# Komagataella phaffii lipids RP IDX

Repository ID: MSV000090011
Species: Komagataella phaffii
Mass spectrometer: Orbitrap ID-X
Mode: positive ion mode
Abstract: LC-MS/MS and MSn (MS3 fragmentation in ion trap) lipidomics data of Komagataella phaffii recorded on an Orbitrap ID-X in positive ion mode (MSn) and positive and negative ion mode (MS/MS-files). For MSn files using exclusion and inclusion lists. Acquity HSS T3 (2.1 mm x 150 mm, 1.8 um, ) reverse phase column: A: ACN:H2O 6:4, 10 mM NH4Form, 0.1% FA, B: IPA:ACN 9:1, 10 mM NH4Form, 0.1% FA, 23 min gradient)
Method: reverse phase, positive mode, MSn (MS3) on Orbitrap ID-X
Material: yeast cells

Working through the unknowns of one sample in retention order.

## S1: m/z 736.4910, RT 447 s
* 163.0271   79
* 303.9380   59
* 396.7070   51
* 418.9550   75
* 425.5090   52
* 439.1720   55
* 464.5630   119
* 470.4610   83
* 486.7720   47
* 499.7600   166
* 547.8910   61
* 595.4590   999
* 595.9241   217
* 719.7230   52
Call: Tentative composition C41H71NO8P+. (p = 0.53)

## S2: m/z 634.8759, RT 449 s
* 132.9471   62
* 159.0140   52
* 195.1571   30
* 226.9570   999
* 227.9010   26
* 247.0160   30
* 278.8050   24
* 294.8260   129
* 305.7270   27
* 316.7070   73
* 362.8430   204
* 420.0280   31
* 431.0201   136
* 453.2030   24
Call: Likely inorganic or metal-containing ion. (p = 0.65)

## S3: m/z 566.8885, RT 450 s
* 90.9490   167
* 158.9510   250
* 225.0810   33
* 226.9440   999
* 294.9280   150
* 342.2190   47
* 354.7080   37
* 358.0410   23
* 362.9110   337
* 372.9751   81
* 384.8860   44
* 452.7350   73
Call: Likely inorganic or metal-containing ion. (p = 0.65)
